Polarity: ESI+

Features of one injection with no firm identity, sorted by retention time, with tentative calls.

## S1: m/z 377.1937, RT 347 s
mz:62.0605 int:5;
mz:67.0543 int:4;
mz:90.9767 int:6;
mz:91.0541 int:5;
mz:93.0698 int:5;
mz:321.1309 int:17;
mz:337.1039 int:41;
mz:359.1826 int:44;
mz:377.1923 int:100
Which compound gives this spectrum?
Tentative composition C19H30NaO6+. This scan alone may not settle the call. Estimated probability 0.80.
Peak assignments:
377.1923 C19H30NaO6+ (precursor)
359.1826 C19H28NaO5+
321.1309 C15H22NaO6+
93.0698 C7H9+
91.0541 C7H7+
67.0543 C5H7+

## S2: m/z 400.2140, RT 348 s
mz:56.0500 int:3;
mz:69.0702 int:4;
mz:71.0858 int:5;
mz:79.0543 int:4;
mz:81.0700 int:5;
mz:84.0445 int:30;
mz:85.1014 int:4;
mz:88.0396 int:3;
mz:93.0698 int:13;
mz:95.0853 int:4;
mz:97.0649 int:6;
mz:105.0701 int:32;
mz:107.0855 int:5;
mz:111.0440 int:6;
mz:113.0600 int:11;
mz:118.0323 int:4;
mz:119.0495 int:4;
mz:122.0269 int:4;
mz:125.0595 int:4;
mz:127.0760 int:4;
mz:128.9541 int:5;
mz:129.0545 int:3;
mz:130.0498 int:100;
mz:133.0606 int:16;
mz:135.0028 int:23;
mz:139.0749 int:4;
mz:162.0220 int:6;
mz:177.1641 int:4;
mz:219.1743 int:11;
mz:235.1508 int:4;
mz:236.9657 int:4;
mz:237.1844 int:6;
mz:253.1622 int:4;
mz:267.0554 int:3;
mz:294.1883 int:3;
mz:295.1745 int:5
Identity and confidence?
Fragments with one fitting formula: 130.0498 C5H8NO3+, 113.0600 C6H9O2+, 111.0440 C6H7O2+, 105.0701 C8H9+, 97.0649 C6H9O+, 93.0698 C7H9+, 84.0445 C4H6NO+, 81.0700 C6H9+, 71.0858 C5H11+. Commonly read as 84.0445 (glutamate or glutamine fragment), though other structures fit.

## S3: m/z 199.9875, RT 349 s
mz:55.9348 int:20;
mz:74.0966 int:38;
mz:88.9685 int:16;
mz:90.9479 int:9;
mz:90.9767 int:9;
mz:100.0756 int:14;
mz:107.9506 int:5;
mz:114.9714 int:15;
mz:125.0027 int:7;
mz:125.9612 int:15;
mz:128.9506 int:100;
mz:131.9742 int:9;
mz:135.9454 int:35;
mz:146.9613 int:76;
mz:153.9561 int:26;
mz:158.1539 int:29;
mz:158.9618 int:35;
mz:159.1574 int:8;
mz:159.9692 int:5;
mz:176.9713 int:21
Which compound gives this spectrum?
Reads as inorganic or metal-containing ion. Estimated probability 0.80.

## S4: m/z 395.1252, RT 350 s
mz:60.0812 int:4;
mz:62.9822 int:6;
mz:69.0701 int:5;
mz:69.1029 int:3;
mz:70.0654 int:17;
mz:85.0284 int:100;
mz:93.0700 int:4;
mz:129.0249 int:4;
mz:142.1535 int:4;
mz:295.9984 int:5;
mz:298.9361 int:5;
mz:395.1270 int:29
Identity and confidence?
Fragments with one fitting formula: 85.0284 C4H5O2+, 70.0654 C4H8N+, 69.0701 C5H9+. Commonly read as 85.0284 (the acylcarnitine marker), 70.0654 (proline immonium), though other structures fit.

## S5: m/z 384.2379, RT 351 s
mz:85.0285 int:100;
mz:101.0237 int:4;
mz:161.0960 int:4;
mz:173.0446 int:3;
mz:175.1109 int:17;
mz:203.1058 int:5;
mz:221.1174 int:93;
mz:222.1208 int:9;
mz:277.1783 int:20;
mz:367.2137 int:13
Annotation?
Tentative composition C20H34NO6+. Estimated probability 0.72.
Peak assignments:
221.1174 C13H17O3+
203.1058 C13H15O2+
175.1109 C12H15O+
161.0960 C11H13O+
85.0285 C4H5O2+

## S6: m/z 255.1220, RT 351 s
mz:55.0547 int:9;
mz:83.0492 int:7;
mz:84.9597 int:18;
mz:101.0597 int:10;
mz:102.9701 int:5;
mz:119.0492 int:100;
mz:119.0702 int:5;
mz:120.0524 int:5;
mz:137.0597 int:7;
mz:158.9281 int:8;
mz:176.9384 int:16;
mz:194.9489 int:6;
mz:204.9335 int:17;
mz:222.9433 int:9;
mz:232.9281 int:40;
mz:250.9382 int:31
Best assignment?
Likely formula C13H18O5 ([M+H]+, ion C13H19O5+). Some main peaks are unassigned, so the spectrum may be mixed.

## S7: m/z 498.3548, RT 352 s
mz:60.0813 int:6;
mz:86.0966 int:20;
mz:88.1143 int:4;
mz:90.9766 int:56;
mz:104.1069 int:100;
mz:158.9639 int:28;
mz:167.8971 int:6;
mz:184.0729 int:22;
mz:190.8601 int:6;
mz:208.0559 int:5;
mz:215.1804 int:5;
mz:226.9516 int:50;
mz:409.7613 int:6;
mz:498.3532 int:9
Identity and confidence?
Tentative composition C24H53NO7P+. Class: Glycerophospholipids. Estimated probability 0.77.
Peak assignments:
498.3532 C24H53NO7P+ (precursor)
184.0729 C5H15NO4P+
104.1069 C5H14NO+
86.0966 C5H12N+
60.0813 C3H10N+
Structure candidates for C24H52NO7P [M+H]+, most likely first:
CCCCCCCCCCCCCCCCOOCC(O)COP(=O)([O-])OCC[N+](C)(C)C: 0.13
1-O-(1-hydroxyhexadecyl)-glycero-3-phosphocholine, CCCCCCCCCCCCCCCC(O)OCC(O)COP(=O)([O-])OCC[N+](C)(C)C: 0.12
CCCCCCCCOC(COCCC(O)CCCCC)COP(=O)([O-])OCC[N+](C)(C)C (in silico): 0.03
other: 0.72

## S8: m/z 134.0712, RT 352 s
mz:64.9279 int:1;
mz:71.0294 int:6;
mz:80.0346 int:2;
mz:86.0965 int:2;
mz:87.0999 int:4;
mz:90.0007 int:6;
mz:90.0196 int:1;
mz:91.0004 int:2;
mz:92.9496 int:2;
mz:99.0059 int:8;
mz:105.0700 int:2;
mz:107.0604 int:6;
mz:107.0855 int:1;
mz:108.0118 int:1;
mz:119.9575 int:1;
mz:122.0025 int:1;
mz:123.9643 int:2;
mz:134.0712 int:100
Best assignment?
Ion formula C7H8N3+; adduct and structure open. This scan alone may not settle the call.
